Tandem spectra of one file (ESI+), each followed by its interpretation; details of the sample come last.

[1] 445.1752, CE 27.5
> [105.0338] 269 C7H5O+
> [191.0855] 259 C15H11+
> [194.0726] 108 C14H10O+•
> [205.0647] 110 C15H9O+
> [207.0800] 163 C15H11O+
> [209.0959] 122 C15H13O+
> [219.0804] 181 C16H11O+
> [222.0673] 306 C15H10O2+•
> [237.0905] 291 C16H13O2+
> [265.0856] 854 C17H13O3+
> [282.0881] 346 C17H14O4+•
> [297.1116] 894 C18H17O4+
> [428.1487] 319 C26H22NO5+ (loss of NH3)
> [445.1752] 1000 C26H25N2O5+ precursor
Result: Likely formula C26H24N2O5 ([M+H]+, ion C26H25N2O5+).

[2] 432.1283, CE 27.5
> [85.0289] 35
> [107.0493] 41 C7H7O+
> [127.0389] 48 C6H7O3+
> [137.0231] 212 C7H5O3+
> [196.0754] 36
> [224.0701] 45 C14H10NO2+
> [252.0653] 95 C15H10NO3+
> [270.0756] 1000 C15H12NO4+
> [271.0584] 203
> [432.1284] 299 C21H22NO9+ precursor
Result: Best ion formula, uncertain: C21H22NO9+.

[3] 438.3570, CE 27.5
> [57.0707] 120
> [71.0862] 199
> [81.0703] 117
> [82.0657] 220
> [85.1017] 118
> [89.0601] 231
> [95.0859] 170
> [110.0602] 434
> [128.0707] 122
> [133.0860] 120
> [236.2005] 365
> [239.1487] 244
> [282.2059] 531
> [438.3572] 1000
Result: Fragments with one fitting formula: 133.0860 C6H13O3+, 128.0707 C6H10NO2+, 110.0602 C6H8NO+, 95.0859 C7H11+, 89.0601 C4H9O2+, 85.1017 C6H13+, 82.0657 C5H8N+, 81.0703 C6H9+, 71.0862 C5H11+. Commonly read as 133.0860 (polyethylene glycol unit), 89.0601 (polyethylene glycol unit), though other structures fit.

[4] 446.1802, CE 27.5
> [94.0656] 31
> [122.0601] 148 C7H8NO+
> [189.0696] 571 C15H9+
> [217.0645] 1000 C16H9O+
> [218.0682] 41
> [249.0907] 339 C17H13O2+
> [266.1172] 429 C17H16NO2+
Result: Likely formula C23H27NO8 ([M+H]+, ion C23H28NO8+).

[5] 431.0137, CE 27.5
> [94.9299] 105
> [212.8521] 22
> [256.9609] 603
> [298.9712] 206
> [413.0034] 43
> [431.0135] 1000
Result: Likely inorganic or metal-containing ion.

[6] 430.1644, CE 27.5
> [105.0337] 236 C7H5O+
> [222.0670] 113 C15H10O2+•
> [251.0698] 128 C16H11O3+
> [265.0854] 209 C17H13O3+
> [283.0957] 382 C17H15O4+
> [297.1117] 149 C18H17O4+
> [308.1047] 131 C19H16O4+•
> [336.1011] 114 C23H14NO2+ (loss of C3H10O3)
> [354.1118] 697 C23H16NO3+ (loss of C3H8O2)
> [379.1195] 261 C25H17NO3+•
> [382.1066] 414 C24H16NO4+ (loss of C2H8O)
> [397.1300] 395 C25H19NO4+•
> [412.1534] 1000 C26H22NO4+ (loss of H2O)
> [430.1642] 638 C26H24NO5+ precursor
Result: Likely formula C26H23NO5 ([M+H]+, ion C26H24NO5+).

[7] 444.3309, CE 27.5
> [67.0549] 125 C5H7+
> [74.0971] 131 C4H12N+
> [79.0548] 142 C6H7+
> [81.0704] 167 C6H9+
> [91.0545] 305 C7H7+
> [93.0703] 1000 C7H9+
> [95.0496] 120 C6H7O+
> [95.0860] 362 C7H11+
> [105.0699] 109 C8H9+
> [107.0857] 589 C8H11+
> [109.1014] 106 C8H13+
> [119.0853] 113 C9H11+
> [135.1167] 955 C10H15+
> [237.1116] 98 C13H17O4+
Result: Best ion formula, uncertain: C24H46NO6+.
Candidates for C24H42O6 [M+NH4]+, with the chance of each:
- 2-[2-[(Z)-octadec-9-enoyl]oxypropanoyloxy]propanoic acid, CCCCCCCCC=CCCCCCCCC(=O)OC(C)C(=O)OC(C)C(=O)O, p=0.10
- none of these, p=0.90

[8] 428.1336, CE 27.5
> [85.0289] 93 C4H5O2+
> [251.0574] 561 C15H9NO3+•
> [266.0807] 1000 C16H12NO3+
> [267.0842] 41
Result: Likely formula C22H21NO8 ([M+H]+, ion C22H22NO8+).

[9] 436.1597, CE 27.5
> [85.0289] 33
> [120.0808] 566 C8H10N+
> [121.0285] 81 C7H5O2+
> [121.0648] 92 C8H9O+
> [137.0232] 1000 C7H5O3+
> [138.0912] 33
> [256.0965] 466 C15H14NO3+
> [274.1069] 187 C15H16NO4+
Result: Likely formula C21H25NO9 ([M+H]+, ion C21H26NO9+).
Candidates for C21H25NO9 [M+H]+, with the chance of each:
- COc1ccccc1CNC(=O)c1c(O)cccc1OC1OC(CO)C(O)C(O)C1O, p=0.14
- COc1cccc(CNC(=O)c2c(O)cccc2OC2OC(CO)C(O)C(O)C2O)c1, p=0.06
- none of these, p=0.80

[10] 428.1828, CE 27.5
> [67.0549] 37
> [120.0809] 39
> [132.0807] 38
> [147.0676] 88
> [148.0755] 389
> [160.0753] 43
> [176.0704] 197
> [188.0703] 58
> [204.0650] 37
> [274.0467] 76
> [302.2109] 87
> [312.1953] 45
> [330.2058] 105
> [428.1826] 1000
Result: Mass differences fit H3PO4 to 330.2058. Candidate ion formulas, none certain: C20H31NO7P+ (89% of fragment height). Top candidate: [M+H]+ of C20H30NO7P. If C20H31NO7P+: fragment formulas: 330.2058 C20H28NO3+, 302.2109 C19H28NO2+, 274.0467 C10H13NO6P+, 204.0650 C11H10NO3+, 188.0703 C11H10NO2+, 176.0704 C10H10NO2+, 160.0753 C10H10NO+, 148.0755 C9H10NO+, 132.0807 C9H10N+, 120.0809 C8H10N+, 67.0549 C5H7+.

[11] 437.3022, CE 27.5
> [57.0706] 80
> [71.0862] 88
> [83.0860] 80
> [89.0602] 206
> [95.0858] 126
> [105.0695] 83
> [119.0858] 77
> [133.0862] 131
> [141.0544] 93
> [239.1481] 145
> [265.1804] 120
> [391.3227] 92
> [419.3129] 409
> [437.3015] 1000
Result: Fragments with one fitting formula: 133.0862 C6H13O3+, 119.0858 C9H11+, 105.0695 C8H9+, 95.0858 C7H11+, 89.0602 C4H9O2+, 83.0860 C6H11+, 71.0862 C5H11+. Commonly read as 133.0862 (polyethylene glycol unit), 89.0602 (polyethylene glycol unit), though other structures fit.

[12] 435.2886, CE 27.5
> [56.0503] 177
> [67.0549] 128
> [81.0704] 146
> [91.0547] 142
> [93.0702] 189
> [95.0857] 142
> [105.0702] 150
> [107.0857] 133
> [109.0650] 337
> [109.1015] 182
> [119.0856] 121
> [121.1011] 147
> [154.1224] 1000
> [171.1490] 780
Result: Fragments with one fitting formula: 121.1011 C9H13+, 119.0856 C9H11+, 109.1015 C8H13+, 109.0650 C7H9O+, 107.0857 C8H11+, 105.0702 C8H9+, 95.0857 C7H11+, 93.0702 C7H9+, 91.0547 C7H7+, 81.0704 C6H9+, 67.0549 C5H7+. Candidate ion formulas, none certain: C21H43N2O5S+ (95% of fragment height).

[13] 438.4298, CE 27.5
> [57.0707] 66 C4H9+
> [70.0658] 26 C4H8N+
> [71.0861] 34 C5H11+
> [81.0704] 18 C6H9+
> [88.0762] 40 C4H10NO+
> [89.0602] 40
> [95.0860] 17 C7H11+
> [133.0856] 31
> [227.2002] 20 C14H27O2+
> [239.1487] 46
> [240.2318] 32 C15H30NO+
> [256.2635] 39 C16H34NO+
> [270.2426] 48 C16H32NO2+
> [438.4300] 1000 C28H56NO2+ precursor
Result: Best ion formula, uncertain: C28H56NO2+.

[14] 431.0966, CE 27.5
> [73.0290] 122 C3H5O2+
> [153.0181] 42 C7H5O4+
> [233.1168] 32
> [234.1202] 65
> [287.0544] 1000 C15H11O6+
> [288.0579] 45
Result: Likely formula C21H18O10 ([M+H]+, ion C21H19O10+).
Candidates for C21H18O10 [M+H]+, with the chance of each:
- CC1OC(Oc2c(-c3ccc(O)cc3)oc3cc(O)cc(O)c3c2=O)C(O)C(=O)C1O (in silico), p=0.13
- none of these, p=0.87

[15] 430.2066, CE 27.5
> [91.0546] 118 C7H7+
> [119.0491] 68 C8H7O+
> [137.0595] 1000 C8H9O2+
> [161.0593] 37
> [189.0907] 45 C12H13O2+
> [215.1062] 44 C14H15O2+
> [233.1167] 85 C14H17O3+
> [251.1277] 38
Result: Likely formula C20H28O9 ([M+NH4]+, ion C20H32NO9+).

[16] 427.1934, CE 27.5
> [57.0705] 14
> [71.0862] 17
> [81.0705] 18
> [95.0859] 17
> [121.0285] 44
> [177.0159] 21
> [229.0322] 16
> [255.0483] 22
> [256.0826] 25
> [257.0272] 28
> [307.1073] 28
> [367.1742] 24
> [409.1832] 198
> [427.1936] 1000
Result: Mass differences fit H2O to 409.1832, C2H4O2 to 367.1742. Candidate ion formulas, none certain: C19H32NaO9+ (78% of fragment height). Top candidate: [M+Na]+ of C19H32O9. If C19H32NaO9+: assigned ions: 409.1832 C19H30NaO8+, 257.0272 C8H10NaO8+, 255.0483 C9H12NaO7+, 229.0322 C7H10NaO7+, 177.0159 C7H6NaO4+, 121.0285 C7H5O2+, 95.0859 C7H11+, 81.0705 C6H9+, 71.0862 C5H11+, 57.0705 C4H9+.

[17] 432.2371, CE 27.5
> [69.0342] 74 C4H5O+
> [85.0290] 31
> [91.0548] 33
> [93.0703] 93 C7H9+
> [105.0337] 39
> [105.0701] 1000 C8H9+
> [119.0494] 31
> [121.0649] 246 C8H9O+
> [267.1234] 45 C14H19O5+
> [387.1813] 71 C22H27O6+ (loss of C2H7N)
> [403.1025] 69
Result: Best ion formula, uncertain: C24H34NO6+.

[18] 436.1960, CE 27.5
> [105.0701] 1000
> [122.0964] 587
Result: Fragments with one fitting formula: 122.0964 C8H12N+, 105.0701 C8H9+. Candidate ion formulas, none certain: C22H30NO8+ (91% of fragment height). Top candidate: [M+NH4]+ of C22H26O8.

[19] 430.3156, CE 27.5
> [57.0707] 536 C4H9+
> [67.0550] 478 C5H7+
> [69.0707] 437 C5H9+
> [71.0498] 520 C4H7O+
> [71.0862] 656 C5H11+
> [79.0548] 517 C6H7+
> [81.0341] 496 C5H5O+
> [81.0704] 732 C6H9+
> [95.0493] 425 C6H7O+
> [95.0860] 767 C7H11+
> [97.0652] 446 C6H9O+
> [105.0701] 1000 C8H9+
> [121.0647] 765 C8H9O+
> [260.2365] 498
Result: Best ion formula, uncertain: C23H44NO6+.

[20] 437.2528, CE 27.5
> [55.0550] 191 C4H7+
> [67.0549] 1000 C5H7+
> [79.0548] 172 C6H7+
> [81.0705] 280 C6H9+
> [83.0861] 134 C6H11+
> [91.0547] 170 C7H7+
> [93.0703] 199 C7H9+
> [95.0859] 131 C7H11+
> [109.1014] 740 C8H13+
> [119.0857] 128 C9H11+
> [130.0860] 135
> [163.1116] 207 C11H15O+
> [173.1172] 275 C9H17O3+
> [437.2526] 824 C24H37O7+ precursor
Result: Best ion formula, uncertain: C24H37O7+.

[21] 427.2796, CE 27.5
> [69.0706] 59 C5H9+
> [86.0969] 1000 C5H12N+
> [186.1486] 743 C10H20NO2+
> [214.1433] 284 C11H20NO3+
> [314.1956] 150 C16H28NO5+
> [399.2843] 110 C21H39N2O5+ (loss of CO)
Result: Likely formula C22H38N2O6 ([M+H]+, ion C22H39N2O6+).
Candidates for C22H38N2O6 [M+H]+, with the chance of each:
- Angolide, CCC(C)C1N=C(O)C(C(C)C)OC(=O)C(C(C)CC)N=C(O)C(C(C)C)OC1=O, p=0.43
- CC(C)C1OC(=O)C(C(C)C)N(C)C(=O)C(C(C)C)OC(=O)C(C(C)C)N(C)C1=O, p=0.16
- none of these, p=0.41

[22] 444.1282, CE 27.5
> [267.0521] 334 C15H9NO4+•
> [282.0755] 1000 C16H12NO4+
> [283.0791] 39
Result: Best ion formula, uncertain: C22H22NO9+.

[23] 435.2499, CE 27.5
> [55.0550] 211 C4H7+
> [67.0549] 692 C5H7+
> [69.0706] 262 C5H9+
> [79.0548] 215 C6H7+
> [81.0704] 804 C6H9+
> [93.0703] 229 C7H9+
> [95.0859] 640 C7H11+
> [98.9845] 1000 H4O4P+
> [107.0857] 186 C8H11+
> [109.1014] 295 C8H13+
> [155.0101] 892 C3H8O5P+
> [245.2262] 248 C18H29+
> [263.2368] 617 C18H31O+
> [337.2731] 663 C21H37O3+ (loss of H3PO4)
Result: A weak lead: LPA 18:2, C21H39O7P, [M+H]+.

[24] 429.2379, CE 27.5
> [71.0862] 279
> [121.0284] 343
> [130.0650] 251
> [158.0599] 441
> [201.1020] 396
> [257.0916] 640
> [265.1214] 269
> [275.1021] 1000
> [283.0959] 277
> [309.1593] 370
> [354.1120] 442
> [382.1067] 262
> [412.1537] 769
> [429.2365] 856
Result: Fragments with one fitting formula: 130.0650 C9H8N+, 71.0862 C5H11+. Commonly read as 130.0650 (indole methylene), though other structures fit.

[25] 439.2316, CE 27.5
> [59.0499] 130 C3H7O+
> [69.0342] 341 C4H5O+
> [81.0340] 106 C5H5O+
> [85.0289] 1000 C4H5O2+
> [87.0445] 104 C4H7O2+
> [97.0288] 159 C5H5O2+
> [103.0393] 117 C4H7O3+
> [127.0389] 478 C6H7O3+
> [131.0855] 142 C10H11+
> [145.0494] 274 C6H9O4+
> [153.0181] 91 C7H5O4+
> [173.1323] 361 C13H17+
> [191.1429] 192 C13H19O+
> [439.2318] 267 C23H35O8+ precursor
Result: Best ion formula, uncertain: C23H35O8+.
Candidates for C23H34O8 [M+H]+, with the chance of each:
- C=CCCCCCCCCC(=O)OCC1OC(Oc2ccc(O)cc2)C(O)C(O)C1O, p=0.21
- CCCCC(=O)OCC1OC(O)C(O)C(OC(=O)CCCC)C1OCc1ccccc1, p=0.03
- none of these, p=0.76

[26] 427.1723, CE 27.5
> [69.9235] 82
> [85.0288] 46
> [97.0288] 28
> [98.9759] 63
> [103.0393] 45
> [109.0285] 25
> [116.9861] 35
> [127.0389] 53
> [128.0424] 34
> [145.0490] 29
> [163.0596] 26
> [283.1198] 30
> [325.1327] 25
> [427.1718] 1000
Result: Fragments with one fitting formula: 127.0389 C6H7O3+, 109.0285 C6H5O2+, 103.0393 C4H7O3+, 97.0288 C5H5O2+, 85.0288 C4H5O2+.

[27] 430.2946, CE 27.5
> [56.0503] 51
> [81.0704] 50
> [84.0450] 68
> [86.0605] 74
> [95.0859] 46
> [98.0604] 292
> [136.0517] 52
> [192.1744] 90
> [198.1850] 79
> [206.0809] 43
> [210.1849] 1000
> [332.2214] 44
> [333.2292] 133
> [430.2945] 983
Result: Candidate ion formulas, none certain: C26H40NO4+ (93% of fragment height). If C26H40NO4+: fragments: 332.2214 C20H30NO3+, 210.1849 C13H24NO+, 206.0809 C11H12NO3+, 198.1850 C12H24NO+, 192.1744 C13H22N+, 98.0604 C5H8NO+, 95.0859 C7H11+, 86.0605 C4H8NO+, 84.0450 C4H6NO+, 81.0704 C6H9+, 56.0503 C3H6N+.

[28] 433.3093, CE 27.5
> [55.0550] 243 C4H7+
> [59.0499] 510 C3H7O+
> [85.0653] 1000 C5H9O+
> [91.0546] 391 C7H7+
> [93.0704] 283 C7H9+
> [105.0700] 360 C8H9+
> [107.0858] 259 C8H11+
> [119.0856] 624 C9H11+
> [121.1012] 247 C9H13+
> [125.0961] 244 C8H13O+
> [131.0853] 222 C10H11+
> [145.1010] 291 C11H13+
> [151.1117] 256 C10H15O+
> [157.1011] 248 C12H13+
Result: Best ion formula, uncertain: C30H41O2+.
Candidates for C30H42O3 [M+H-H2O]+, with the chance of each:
- CC(C=CC=C(C)C=CC1=C(C)CC(O)CC1(C)C)=CC=CC=C(C)C=CC(=O)C(C)(C)O, p=0.06
- CC(C=CC=C(C)C=CC12OC1(C)CC(O)CC2(C)C)=CC=CC=C(C)C=CC=C(C)CO (in silico), p=0.05
- none of these, p=0.89

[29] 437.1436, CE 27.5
> [107.0493] 1000 C7H7O+
> [151.0388] 43 C8H7O3+
> [181.0485] 51
> [193.0492] 82 C10H9O4+
> [211.0593] 64
> [235.0588] 70
> [247.0591] 41
> [275.0896] 37
> [287.0915] 64 C16H15O5+
> [299.0913] 56 C17H15O5+
> [305.0548] 51
> [317.1012] 96 C17H17O6+
> [341.1016] 117 C19H17O6+ (loss of C2H8O4)
> [353.1017] 100 C20H17O6+ (loss of CH8O4)
Result: Likely Nothofagin, O=C(CCc1ccc(O)cc1)c1c(O)cc(O)c(C2OC(CO)C(O)C(O)C2O)c1O or a close isomer (C21H24O10, [M+H]+).
Candidates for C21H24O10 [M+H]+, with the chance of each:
- Nothofagin, O=C(CCc1ccc(O)cc1)c1c(O)cc(O)c(C2OC(CO)C(O)C(O)C2O)c1O, p=0.47
- Phloridzin, O=C(CCc1ccc(O)cc1)c1c(O)cc(O)cc1OC1OC(CO)C(O)C(O)C1O, p=0.03
- none of these, p=0.50

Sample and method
Organism listed for the study: Houttuynia cordata
Instrument: Q Exactive
Project: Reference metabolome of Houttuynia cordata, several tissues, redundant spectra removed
